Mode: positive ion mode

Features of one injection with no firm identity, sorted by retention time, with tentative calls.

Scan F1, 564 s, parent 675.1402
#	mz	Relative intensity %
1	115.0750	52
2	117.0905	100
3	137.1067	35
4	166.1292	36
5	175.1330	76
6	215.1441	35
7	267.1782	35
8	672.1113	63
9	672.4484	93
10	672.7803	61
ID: By mass alone: 137.1067 C8H13N2+, 115.0750 C6H11O2+. No confident formula. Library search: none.

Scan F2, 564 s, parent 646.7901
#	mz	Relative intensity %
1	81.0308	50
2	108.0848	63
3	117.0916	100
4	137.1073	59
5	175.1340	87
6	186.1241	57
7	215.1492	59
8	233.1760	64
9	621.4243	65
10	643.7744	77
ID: By mass alone: 137.1073 C8H13N2+. No confident formula. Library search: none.

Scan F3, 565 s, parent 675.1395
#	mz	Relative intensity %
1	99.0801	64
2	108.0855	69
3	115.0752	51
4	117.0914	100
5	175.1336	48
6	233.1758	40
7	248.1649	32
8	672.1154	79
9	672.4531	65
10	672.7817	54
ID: By mass alone: 117.0914 C6H13O2+, 115.0752 C6H11O2+, 99.0801 C6H11O+. No confident formula. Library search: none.

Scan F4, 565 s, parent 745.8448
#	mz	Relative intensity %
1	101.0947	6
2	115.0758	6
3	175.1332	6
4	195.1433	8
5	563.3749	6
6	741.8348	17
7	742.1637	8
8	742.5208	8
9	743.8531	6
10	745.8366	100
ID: By mass alone: 115.0758 C6H11O2+. No confident formula. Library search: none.

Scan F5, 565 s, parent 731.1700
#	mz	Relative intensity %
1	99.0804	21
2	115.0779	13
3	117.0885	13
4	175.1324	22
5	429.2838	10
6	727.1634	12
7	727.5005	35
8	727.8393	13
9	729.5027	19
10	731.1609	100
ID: By mass alone: 99.0804 C6H11O+. No confident formula. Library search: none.

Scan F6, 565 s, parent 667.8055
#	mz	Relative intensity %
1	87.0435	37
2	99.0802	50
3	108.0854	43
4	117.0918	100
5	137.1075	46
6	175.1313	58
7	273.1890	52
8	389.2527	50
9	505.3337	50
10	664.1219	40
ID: By mass alone: 137.1075 C8H13N2+, 99.0802 C6H11O+, 87.0435 C4H7O2+. No confident formula. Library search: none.

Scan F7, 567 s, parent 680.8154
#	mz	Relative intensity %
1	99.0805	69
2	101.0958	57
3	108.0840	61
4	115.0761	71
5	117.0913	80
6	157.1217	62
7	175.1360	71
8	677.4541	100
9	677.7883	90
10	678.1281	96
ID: By mass alone: 117.0913 C6H13O2+, 101.0958 C6H13O+, 99.0805 C6H11O+. No confident formula. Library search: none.

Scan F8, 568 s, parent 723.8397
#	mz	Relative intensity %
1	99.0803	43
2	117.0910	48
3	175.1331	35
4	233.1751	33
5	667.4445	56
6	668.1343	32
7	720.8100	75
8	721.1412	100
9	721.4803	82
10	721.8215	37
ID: By mass alone: 117.0910 C6H13O2+, 99.0803 C6H11O+. No confident formula. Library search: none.

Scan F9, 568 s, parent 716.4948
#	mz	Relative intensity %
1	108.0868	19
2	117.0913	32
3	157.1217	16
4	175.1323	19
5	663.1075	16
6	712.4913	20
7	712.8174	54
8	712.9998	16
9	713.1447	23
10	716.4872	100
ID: By mass alone: 117.0913 C6H13O2+. No confident formula. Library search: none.

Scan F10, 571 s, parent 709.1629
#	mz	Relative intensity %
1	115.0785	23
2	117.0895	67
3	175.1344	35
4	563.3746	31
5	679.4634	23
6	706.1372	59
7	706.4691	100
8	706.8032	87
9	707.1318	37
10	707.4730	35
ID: No confident formula. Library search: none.

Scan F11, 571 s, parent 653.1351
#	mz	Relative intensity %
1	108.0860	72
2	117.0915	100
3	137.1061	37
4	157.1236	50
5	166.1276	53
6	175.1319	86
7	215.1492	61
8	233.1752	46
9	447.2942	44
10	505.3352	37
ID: By mass alone: 117.0915 C6H13O2+. No confident formula. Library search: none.

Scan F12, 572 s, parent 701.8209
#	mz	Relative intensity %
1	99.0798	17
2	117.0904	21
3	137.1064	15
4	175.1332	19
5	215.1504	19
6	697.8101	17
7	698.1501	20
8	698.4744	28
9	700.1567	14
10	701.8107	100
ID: By mass alone: 137.1064 C8H13N2+. No confident formula. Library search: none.

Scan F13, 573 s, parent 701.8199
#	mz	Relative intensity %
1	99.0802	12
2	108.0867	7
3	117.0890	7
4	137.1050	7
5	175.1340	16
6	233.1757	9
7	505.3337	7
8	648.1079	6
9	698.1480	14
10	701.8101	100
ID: By mass alone: 99.0802 C6H11O+. No confident formula. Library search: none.

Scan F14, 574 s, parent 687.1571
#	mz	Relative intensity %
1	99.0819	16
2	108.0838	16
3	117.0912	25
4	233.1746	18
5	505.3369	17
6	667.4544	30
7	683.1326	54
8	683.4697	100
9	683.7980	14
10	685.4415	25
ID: By mass alone: 117.0912 C6H13O2+. No confident formula. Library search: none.

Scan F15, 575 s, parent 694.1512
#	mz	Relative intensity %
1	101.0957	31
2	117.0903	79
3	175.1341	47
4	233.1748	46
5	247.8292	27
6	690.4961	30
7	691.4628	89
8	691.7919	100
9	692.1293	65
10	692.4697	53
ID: By mass alone: 101.0957 C6H13O+. No confident formula. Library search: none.
